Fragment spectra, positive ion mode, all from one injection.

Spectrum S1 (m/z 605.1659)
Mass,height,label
153.0544,100,C8H9O3+
163.0388,47,C9H7O3+
193.0498,15,C10H9O4+
273.0762,15,C15H13O5+
297.0760,22,C17H13O5+
301.0706,36,C16H13O6+
313.0710,12,C17H13O6+
315.0861,27,C17H15O6+
336.7966,16,
435.1086,20,C24H19O8+
Call: C32H29O12+; most likely C32H28O12 as [M+H]+. No structure assigned. Likely class: Flavonoids. Retention 4.3 min.

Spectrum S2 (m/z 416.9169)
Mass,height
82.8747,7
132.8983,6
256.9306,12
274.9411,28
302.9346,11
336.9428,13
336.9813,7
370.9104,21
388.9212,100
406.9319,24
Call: Reads as inorganic or metal-containing ion. Retention 1.7 min.

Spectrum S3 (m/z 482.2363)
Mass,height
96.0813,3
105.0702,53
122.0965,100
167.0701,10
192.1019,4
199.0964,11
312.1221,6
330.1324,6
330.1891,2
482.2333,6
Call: Ranked ion formulas (unconfirmed): C22H37NNaO9+ 0.54; C28H36NO4S+ 0.45. If right, neutral C22H37NO9, [M+Na]+. Assuming C22H37NNaO9+: assigned ions: 199.0964 C10H15O4+, 167.0701 C9H11O3+, 122.0965 C8H12N+, 105.0702 C8H9+. Retention 2.1 min.

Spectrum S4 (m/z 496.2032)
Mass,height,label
70.0658,2,
96.0811,5,
137.0596,67,C8H9O2+
154.0861,100,C8H12NO2+
329.1857,8,
Call: Composition C20H34NO13+; not identified further. This scan alone may not settle the call. Retention 1.9 min.

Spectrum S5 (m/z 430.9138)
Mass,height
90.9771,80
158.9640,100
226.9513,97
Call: Reads as inorganic or metal-containing ion. Retention 1.8 min.

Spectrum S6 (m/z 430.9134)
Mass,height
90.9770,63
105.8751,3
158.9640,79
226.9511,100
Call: Reads as inorganic or metal-containing ion. Retention 1.8 min.

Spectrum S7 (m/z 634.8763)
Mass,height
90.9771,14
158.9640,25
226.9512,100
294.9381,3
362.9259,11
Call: Reads as inorganic or metal-containing ion. Retention 1.8 min.

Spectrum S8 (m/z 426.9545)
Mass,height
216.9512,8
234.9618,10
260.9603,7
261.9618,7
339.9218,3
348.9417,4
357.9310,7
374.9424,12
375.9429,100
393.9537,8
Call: Reads as inorganic or metal-containing ion. Retention 1.7 min.

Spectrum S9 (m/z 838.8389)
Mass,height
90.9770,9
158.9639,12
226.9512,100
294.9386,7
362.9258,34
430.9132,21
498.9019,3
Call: Likely salt cluster ion: C12H8O20F6Na11+. This scan alone may not settle the call. Retention 1.8 min.

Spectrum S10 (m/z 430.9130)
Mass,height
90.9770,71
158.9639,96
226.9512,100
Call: Reads as inorganic or metal-containing ion. Retention 1.8 min.

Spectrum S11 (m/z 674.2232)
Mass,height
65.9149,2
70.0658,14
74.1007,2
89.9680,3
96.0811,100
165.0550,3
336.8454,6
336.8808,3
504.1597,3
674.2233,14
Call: Small ions: 96.0811 C6H10N+, 70.0658 C4H8N+. Retention 3.3 min.

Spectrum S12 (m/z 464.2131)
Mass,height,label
57.0342,5,C3H5O+
69.0340,5,C4H5O+
73.0290,20,C3H5O2+
85.0288,14,C4H5O2+
97.0287,19,C5H5O2+
115.0391,23,C5H7O3+
127.0387,8,C6H7O3+
135.0804,100,C9H11O+
145.0494,13,C6H9O4+
219.1017,4,C13H15O3+
Call: [M+NH4]+ of C20H30O11; a weak lead is COc1ccc(CCOC2OC(COC3OC(CO)C(O)C3O)C(O)C(O)C2O)cc1 or something close to it. Likely class: Organooxygen compounds. Retention 4.3 min.
Chance of each structure for C20H30O11 [M+NH4]+: COc1ccc(CCOC2OC(COC3OC(CO)C(O)C3O)C(O)C(O)C2O)cc1 36%; COc1ccc(CCOC2OC(COC3OCC(O)C(O)C3O)C(O)C(O)C2O)cc1 4%; other 60%

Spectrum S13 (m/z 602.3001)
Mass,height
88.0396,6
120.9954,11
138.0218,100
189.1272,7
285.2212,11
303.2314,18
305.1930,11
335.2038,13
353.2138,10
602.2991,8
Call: Ranked ion formulas (unconfirmed): C29H48NO10S+ 0.28. Small ions: 88.0396 C3H6NO2+. Retention 4.4 min.

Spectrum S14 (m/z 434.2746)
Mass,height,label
73.0289,23,C3H5O2+
85.0288,40,C4H5O2+
97.0289,20,C5H5O2+
115.0392,18,C5H7O3+
127.0390,28,C6H7O3+
133.0496,33,C5H9O4+
145.0494,56,C6H9O4+
163.0601,24,C6H11O5+
191.1431,40,C13H19O+
209.1534,100,C13H21O2+
Call: Tentative composition C21H40NO8+. Retention 4.2 min.

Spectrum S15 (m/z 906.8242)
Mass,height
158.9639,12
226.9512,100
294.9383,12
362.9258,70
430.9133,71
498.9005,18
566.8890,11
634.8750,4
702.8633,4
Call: Likely salt cluster ion: C13H13O26Na14+. Retention 1.8 min.

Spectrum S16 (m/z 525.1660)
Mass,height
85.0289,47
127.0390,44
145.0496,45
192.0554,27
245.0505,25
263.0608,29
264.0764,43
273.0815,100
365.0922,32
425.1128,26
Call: Small ions: 127.0390 C6H7O3+, 85.0289 C4H5O2+. Retention 1.9 min.

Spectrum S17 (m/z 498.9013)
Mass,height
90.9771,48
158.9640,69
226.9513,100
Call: Likely salt cluster ion: C7H3O10F6Na6+. Retention 1.8 min.

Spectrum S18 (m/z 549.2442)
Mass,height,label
144.0806,14,C10H10N+
167.0702,19,C9H11O3+
258.1123,47,C15H16NO3+
308.1288,32,C19H18NO3+
310.1430,14,C19H20NO3+
322.1416,21,C17H22O6+•
334.1440,31,
351.1709,37,C21H23N2O3+
370.1645,100,C21H24NO5+
532.2176,87,C27H34NO10+
Call: Tentative composition C27H37N2O10+. Retention 3.9 min.

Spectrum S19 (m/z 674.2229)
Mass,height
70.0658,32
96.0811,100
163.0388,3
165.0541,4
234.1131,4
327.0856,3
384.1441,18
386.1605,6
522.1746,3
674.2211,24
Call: Ranked ion formulas (unconfirmed): C36H36NO12+ 0.54. Assuming C36H36NO12+: peaks explained: 386.1605 C21H24NO6+, 384.1441 C21H22NO6+, 96.0811 C6H10N+, 70.0658 C4H8N+. Retention 1.9 min.

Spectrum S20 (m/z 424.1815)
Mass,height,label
85.0289,5,C4H5O2+
137.0599,2,
145.0497,4,
149.0599,3,
155.0707,3,
167.0702,62,C9H11O3+
177.0545,36,C10H9O3+
209.0807,55,C11H13O4+
211.0957,2,
227.0911,100,C11H15O5+
Call: [M+NH4]+ of C17H26O11; a weak lead is COc1cc(C(O)C(CO)OC2OC(CO)C(O)C(O)C2O)cc(OC)c1O or something close to it. Retention 2.3 min.
Chance of each structure for C17H26O11 [M+NH4]+: COc1cc(C(O)C(O)CO)cc(OC)c1OC1OC(CO)C(O)C(O)C1O 15%; COc1cc(C(O)C(CO)OC2OC(CO)C(O)C(O)C2O)cc(OC)c1O 13%; COc1cc(C(OC2OC(CO)C(O)C(O)C2O)C(O)CO)cc(OC)c1O 12%; COc1cc(C(O)C(O)COC2OC(CO)C(O)C(O)C2O)cc(OC)c1O 3%; other 57%

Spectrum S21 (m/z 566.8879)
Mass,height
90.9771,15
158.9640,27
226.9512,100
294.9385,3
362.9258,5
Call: Reads as inorganic or metal-containing ion. Retention 1.8 min.

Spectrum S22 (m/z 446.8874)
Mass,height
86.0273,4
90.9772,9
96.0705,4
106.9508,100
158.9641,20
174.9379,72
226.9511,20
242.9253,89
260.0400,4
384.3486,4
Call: Reads as inorganic or metal-containing ion. Retention 1.8 min.

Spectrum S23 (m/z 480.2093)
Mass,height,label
70.0657,4,
96.0811,19,
97.0844,4,
121.0649,88,C8H9O+
138.0912,100,
329.1858,8,
423.1648,3,
Call: Tentative composition C20H34NO12+. This scan alone may not settle the call. Retention 1.9 min.

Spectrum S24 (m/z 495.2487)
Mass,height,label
70.0658,25,C4H8N+
96.0811,82,C6H10N+
272.1277,15,C16H18NO3+
298.1436,3,
329.1855,100,C19H25N2O3+
438.1906,13,C25H28NO6+
495.2486,92,precursor
Call: Tentative composition C28H35N2O6+. Retention 3.8 min.

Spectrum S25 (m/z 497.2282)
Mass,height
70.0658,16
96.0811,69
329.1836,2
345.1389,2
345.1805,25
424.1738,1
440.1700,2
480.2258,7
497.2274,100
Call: Small ions: 96.0811 C6H10N+, 70.0658 C4H8N+. Often a marker: 70.0658 (proline immonium); isomers are possible. Retention 3.5 min.

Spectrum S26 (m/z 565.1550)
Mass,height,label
325.0703,46,C18H13O6+
337.0701,38,C19H13O6+
379.0808,100,
397.0914,78,C21H17O8+
409.0912,49,
427.1025,38,C22H19O9+
451.1022,37,C24H19O9+
469.1127,40,C24H21O10+
493.1122,32,C26H21O10+
511.1236,37,C26H23O11+
Call: Composition C26H29O14+; not identified further. Likely class: Flavonoids. Retention 4.1 min.

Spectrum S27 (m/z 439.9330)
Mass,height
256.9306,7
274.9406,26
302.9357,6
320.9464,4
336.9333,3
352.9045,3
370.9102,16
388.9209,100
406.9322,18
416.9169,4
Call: Reads as inorganic or metal-containing ion. Retention 1.7 min.

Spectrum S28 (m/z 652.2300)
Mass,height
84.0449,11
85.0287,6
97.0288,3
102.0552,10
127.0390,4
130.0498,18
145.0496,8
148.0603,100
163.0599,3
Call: Ranked ion formulas (unconfirmed): C23H42NO20+ 0.70. Assuming C23H42NO20+: fragments: 148.0603 C5H10NO4+, 145.0496 C6H9O4+, 130.0498 C5H8NO3+, 102.0552 C4H8NO2+, 85.0287 C4H5O2+, 84.0449 C4H6NO+. Retention 1.8 min.

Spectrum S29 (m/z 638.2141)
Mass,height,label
85.0290,45,C4H5O2+
88.0394,11,
97.0291,16,C5H5O2+
127.0390,44,C6H7O3+
134.0448,100,
145.0497,89,C6H9O4+
163.0605,32,C6H11O5+
325.1146,12,C15H19NO7+•
336.8903,13,
336.9254,10,
Call: Tentative composition C22H40NO20+. Retention 1.8 min.

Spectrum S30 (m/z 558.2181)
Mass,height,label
163.0752,6,C10H11O2+
167.0701,43,C9H11O3+
181.0493,63,C9H9O4+
193.0858,53,C11H13O3+
207.0650,31,C11H11O4+
317.1370,2,
343.1172,100,
361.1277,64,C19H21O7+
379.1383,86,C19H23O8+
Call: C25H36NO13+; most likely C25H32O13 as [M+NH4]+. No structure assigned. Retention 4.0 min.

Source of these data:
Organism: Areca catechu
MS platform: Orbitrap Fusion
This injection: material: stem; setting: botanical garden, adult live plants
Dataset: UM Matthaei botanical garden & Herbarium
Keywords: Plant peptides
